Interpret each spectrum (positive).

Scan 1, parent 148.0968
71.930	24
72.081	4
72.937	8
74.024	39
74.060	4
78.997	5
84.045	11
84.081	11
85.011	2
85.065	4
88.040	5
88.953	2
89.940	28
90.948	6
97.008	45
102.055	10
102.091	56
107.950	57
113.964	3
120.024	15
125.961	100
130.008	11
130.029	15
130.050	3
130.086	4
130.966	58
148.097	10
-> Tentative composition C6H14NO3+. Some main peaks are unassigned, so the spectrum may be mixed. Retention time: 98 s.

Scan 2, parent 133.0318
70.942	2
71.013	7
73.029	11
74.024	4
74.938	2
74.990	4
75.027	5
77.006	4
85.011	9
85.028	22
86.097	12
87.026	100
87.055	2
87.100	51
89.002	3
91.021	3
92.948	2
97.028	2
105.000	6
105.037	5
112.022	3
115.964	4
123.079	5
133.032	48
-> Losses from the precursor: CH2O2 to 87.026, CH4S to 85.028. Fragments with one fitting formula: 85.028 C4H5O2+, 73.029 C3H5O2+, 71.013 C3H3O2+. No formula scored well. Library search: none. Retention time: 100 s.

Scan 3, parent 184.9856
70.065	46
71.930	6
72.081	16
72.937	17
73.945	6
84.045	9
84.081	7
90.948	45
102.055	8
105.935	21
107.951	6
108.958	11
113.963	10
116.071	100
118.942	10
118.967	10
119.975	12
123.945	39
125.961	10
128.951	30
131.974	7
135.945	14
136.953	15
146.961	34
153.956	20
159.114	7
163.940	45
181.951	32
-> Likely inorganic or metal-containing ion. Retention time: 102 s.

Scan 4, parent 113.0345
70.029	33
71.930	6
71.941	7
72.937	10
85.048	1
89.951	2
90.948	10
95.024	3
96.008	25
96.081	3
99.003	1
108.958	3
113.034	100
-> [M+H]+ of C4H4N2O2, probably Uracil, O=c1cc[nH]c(=O)[nH]1. Retention time: 88 s.
Peaks:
- 70.029 = C3H4NO+ (loss of HNCO)
- 95.024 = C4H3N2O+ (loss of H2O)
- 96.008 = C4H2NO2+ (loss of NH3)
- 113.034 = C4H5N2O2+ (precursor)
Ranked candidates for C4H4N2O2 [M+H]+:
- Uracil, O=c1cc[nH]c(=O)[nH]1 (0.76)
- something else (0.24)

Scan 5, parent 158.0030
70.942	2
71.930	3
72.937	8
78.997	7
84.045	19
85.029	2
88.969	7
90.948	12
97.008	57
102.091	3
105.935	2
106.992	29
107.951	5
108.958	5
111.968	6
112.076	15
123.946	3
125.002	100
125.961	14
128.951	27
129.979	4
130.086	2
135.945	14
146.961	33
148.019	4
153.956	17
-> No formula scored well. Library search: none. Retention time: 101 s.

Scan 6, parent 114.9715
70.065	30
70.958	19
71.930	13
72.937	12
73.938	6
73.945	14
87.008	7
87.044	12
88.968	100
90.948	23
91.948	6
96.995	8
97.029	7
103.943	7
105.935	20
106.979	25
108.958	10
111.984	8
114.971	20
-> Probably not a sample metabolite as such: iron adduct ion, FeC2H5NO+. Retention time: 101 s.

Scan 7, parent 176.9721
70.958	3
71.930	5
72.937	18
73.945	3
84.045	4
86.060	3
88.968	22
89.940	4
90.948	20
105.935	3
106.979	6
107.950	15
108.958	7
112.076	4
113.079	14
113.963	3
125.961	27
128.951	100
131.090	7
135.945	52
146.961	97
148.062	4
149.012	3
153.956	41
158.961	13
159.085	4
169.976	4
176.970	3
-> Likely inorganic or metal-containing ion. Retention time: 97 s.

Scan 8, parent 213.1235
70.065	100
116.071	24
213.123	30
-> Likely Pro-Pro, O=C(O)C1CCCN1C(=O)C1CCCN1 or a close isomer (C10H16N2O3, [M+H]+). Likely class: Carboxylic acids and derivatives. Retention time: 103 s.
Peaks:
- 70.065 = C4H8N+
- 116.071 = C5H10NO2+ (loss of C5H7NO)
- 213.123 = C10H17N2O3+ (precursor)
Ranked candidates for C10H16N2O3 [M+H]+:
- Pro-Pro, O=C(O)C1CCCN1C(=O)C1CCCN1 (0.74)
- something else (0.26)

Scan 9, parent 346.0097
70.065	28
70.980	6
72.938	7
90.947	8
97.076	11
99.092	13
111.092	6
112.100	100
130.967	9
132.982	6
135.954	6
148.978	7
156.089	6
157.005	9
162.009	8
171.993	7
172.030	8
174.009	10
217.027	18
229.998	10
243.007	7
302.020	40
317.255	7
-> Losses from the precursor: CO2 to 302.020. Fragments with one fitting formula: 111.092 C6H11N2+, 99.092 C5H11N2+, 97.076 C5H9N2+, 70.065 C4H8N+. No formula scored well. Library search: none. Retention time: 95 s.

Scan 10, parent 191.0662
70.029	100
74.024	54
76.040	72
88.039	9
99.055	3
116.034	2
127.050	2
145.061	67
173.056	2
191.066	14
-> Tentatively H-ASP(GLY-OH)-OH, NC(CC(=O)NCC(=O)O)C(=O)O (C6H10N2O5, [M+H]+). Retention time: 89 s.
Peaks:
- 70.029 = C3H4NO+
- 74.024 = C2H4NO2+
- 76.040 = C2H6NO2+
- 88.039 = C3H6NO2+
- 145.061 = C5H9N2O3+ (loss of CH2O2)
- 191.066 = C6H11N2O5+ (precursor)
Ranked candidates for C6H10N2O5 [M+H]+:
- H-ASP(GLY-OH)-OH, NC(CC(=O)NCC(=O)O)C(=O)O (0.57)
- NC(CC(=O)O)C(=O)NCC(=O)O (0.08)
- something else (0.35)

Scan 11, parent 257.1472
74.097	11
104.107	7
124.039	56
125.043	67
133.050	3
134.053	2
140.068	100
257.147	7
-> Fragments with one fitting formula: 104.107 C5H14NO+, 74.097 C4H12N+. No formula scored well. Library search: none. Retention time: 92 s.

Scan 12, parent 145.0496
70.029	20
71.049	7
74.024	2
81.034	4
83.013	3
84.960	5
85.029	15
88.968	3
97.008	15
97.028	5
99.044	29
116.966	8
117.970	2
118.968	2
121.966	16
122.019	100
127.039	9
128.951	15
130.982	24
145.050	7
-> Tentative composition C6H9O4+. May be an in-source fragment. Some main peaks are unassigned, so the spectrum may be mixed. Retention time: 91 s.

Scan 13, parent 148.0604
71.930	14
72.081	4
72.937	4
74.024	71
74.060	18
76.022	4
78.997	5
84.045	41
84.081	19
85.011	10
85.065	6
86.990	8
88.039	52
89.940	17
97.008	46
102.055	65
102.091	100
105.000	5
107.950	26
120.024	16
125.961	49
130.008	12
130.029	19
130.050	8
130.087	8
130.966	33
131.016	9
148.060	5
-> C5H10NO4+; most likely C5H9NO4 as [M+H]+. No structure assigned. Some main peaks are unassigned, so the spectrum may be mixed. Retention time: 90 s.

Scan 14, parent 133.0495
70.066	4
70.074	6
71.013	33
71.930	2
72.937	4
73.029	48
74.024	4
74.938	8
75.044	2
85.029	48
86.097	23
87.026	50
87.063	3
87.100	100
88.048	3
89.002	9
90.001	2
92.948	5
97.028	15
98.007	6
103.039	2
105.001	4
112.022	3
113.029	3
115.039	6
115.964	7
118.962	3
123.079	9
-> Losses from the precursor: 2 H2O to 97.028, C2H4O2 to 73.029. Fragments with one fitting formula: 115.039 C5H7O3+, 85.029 C4H5O2+, 73.029 C3H5O2+, 71.013 C3H3O2+. No formula scored well. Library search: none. Retention time: 94 s.

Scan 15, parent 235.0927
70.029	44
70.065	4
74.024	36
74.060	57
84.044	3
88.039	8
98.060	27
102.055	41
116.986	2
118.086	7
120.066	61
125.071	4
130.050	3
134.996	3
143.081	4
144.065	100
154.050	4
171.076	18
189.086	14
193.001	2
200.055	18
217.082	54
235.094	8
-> [M+H]+ of C8H14N2O6; a weak lead is beta-aspartyl-threonine, CC(O)C(NC(=O)CC(N)C(=O)O)C(=O)O or something close to it. Retention time: 93 s.
Peaks:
- 70.029 = C3H4NO+
- 74.024 = C2H4NO2+
- 74.060 = C3H8NO+
- 88.039 = C3H6NO2+
- 98.060 = C5H8NO+
- 102.055 = C4H8NO2+
- 118.086 = C5H12NO2+
- 120.066 = C4H10NO3+
- 125.071 = C6H9N2O+
- 143.081 = C6H11N2O2+ (loss of C2H4O4)
- 144.065 = C6H10NO3+ (loss of C2H5NO3)
- 171.076 = C7H11N2O3+ (loss of CH2O2 + H2O)
- 189.086 = C7H13N2O4+ (loss of CH2O2)
- 200.055 = C8H10NO5+ (loss of H2O + NH3)
- 217.082 = C8H13N2O5+ (loss of H2O)
- 235.094 = C8H15N2O6+ (precursor)
Ranked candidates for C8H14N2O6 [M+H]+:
- beta-aspartyl-threonine, CC(O)C(NC(=O)CC(N)C(=O)O)C(=O)O (0.38)
- aspartylthreonine, CC(O)C(NC(=O)C(N)CC(=O)O)C(=O)O (0.09)
- something else (0.53)

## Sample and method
Listed for the study as a whole: Penicillium, Ampelomyces
Acquired on: Q Exactive
Study design: Validation of annotations of leucinostatins and streptomycins in culture extracts of a fungal symbiont (Penicillium/Ampelomyces). Authentic compounds were co-injected with the extract, with blank injections between samples.
Material: fungal mycelium culture extract
Time: 1 week
Method: Q Exactive, Scherzo column
Study: Fungal symbiont annotation validation
